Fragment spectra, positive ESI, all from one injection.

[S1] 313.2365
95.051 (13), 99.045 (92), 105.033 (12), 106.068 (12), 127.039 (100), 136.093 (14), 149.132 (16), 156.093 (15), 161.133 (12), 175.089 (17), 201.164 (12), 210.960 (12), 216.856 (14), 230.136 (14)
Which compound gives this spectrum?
Tentative composition C18H33O4+. Elutes at 495 s.

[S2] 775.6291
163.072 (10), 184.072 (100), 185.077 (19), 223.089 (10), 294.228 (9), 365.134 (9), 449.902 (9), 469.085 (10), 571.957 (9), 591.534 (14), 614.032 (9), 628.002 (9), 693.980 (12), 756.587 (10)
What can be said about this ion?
Tentative composition C43H88N2O7P+. Elutes at 409 s.
Annotated peaks: m/z 163.072 C5H11N2O4+; m/z 591.534 C38H71O4+

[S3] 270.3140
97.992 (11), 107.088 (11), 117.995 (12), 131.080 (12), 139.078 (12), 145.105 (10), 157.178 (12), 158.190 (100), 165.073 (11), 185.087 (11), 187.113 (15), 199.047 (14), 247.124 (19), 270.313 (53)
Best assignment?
Composition C18H40N+; not identified further. Much of the strong signal is not assigned to this ion. Elutes at 377 s.

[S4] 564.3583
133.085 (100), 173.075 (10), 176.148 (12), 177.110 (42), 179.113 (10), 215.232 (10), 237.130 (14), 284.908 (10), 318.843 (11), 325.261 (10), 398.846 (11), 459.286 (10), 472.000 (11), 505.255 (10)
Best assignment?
[M+NH4]+ of C24H50O13, probably dodecaethylene glycol, OCCOCCOCCOCCOCCOCCOCCOCCOCCOCCOCCOCCO. Elutes at 223 s.
Chance of each structure for C24H50O13 [M+NH4]+: dodecaethylene glycol, OCCOCCOCCOCCOCCOCCOCCOCCOCCOCCOCCOCCO (74%); other (26%)
Annotated peaks: m/z 133.085 C6H13O3+ (*CCOCCOCCO); m/z 177.110 C8H17O4+ (*CCOCCOCCOCCO)

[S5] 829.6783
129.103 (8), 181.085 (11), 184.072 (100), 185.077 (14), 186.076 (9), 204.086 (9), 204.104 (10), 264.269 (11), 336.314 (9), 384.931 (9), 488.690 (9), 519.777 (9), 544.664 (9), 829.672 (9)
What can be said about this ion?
Tentative composition C47H94N2O7P+. This scan alone may not settle the call. Elutes at 414 s.
Annotated peaks: m/z 181.085 C10H13O3+; m/z 264.269 C18H34N+; m/z 829.672 C47H94N2O7P+ (precursor)

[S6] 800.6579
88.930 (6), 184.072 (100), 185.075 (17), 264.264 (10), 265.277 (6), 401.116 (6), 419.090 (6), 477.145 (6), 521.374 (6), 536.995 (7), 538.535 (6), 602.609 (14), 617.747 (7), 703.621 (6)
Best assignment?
Likely the lipid SM 40:3;O2 (C45H87N2O6P, [M+NH4]+). Elutes at 404 s.

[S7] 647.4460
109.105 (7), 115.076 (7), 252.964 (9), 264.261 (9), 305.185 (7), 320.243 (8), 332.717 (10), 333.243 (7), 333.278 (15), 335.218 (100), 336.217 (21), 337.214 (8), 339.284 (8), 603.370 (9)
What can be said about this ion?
Tentative composition C36H64NaO8+. Elutes at 494 s.
Annotated peaks: m/z 115.076 C6H11O2+; m/z 333.243 C21H33O3+; m/z 333.278 C22H37O2+; m/z 335.218 C18H32NaO4+; m/z 339.284 C19H40NaO3+

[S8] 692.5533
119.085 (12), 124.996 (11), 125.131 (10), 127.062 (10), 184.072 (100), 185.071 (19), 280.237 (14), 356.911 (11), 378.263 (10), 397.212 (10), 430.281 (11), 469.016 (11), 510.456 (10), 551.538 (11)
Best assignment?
Tentative composition C38H79NO7P+. Likely class: Glycerophospholipids. Elutes at 469 s.
Annotated peaks: m/z 119.085 C9H11+; m/z 125.131 C9H17+; m/z 378.263 C22H36NO4+; m/z 551.538 C36H71O3+

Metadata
Species: Homo sapiens
Mass spectrometer: maXis
Sample metadata: dose: pH 5.5; treatment: culture in medium at set pH; material: cystic fibrosis sputum; clinical group: cystic fibrosis
Data set: WinCF pH Experiment Dec 2015
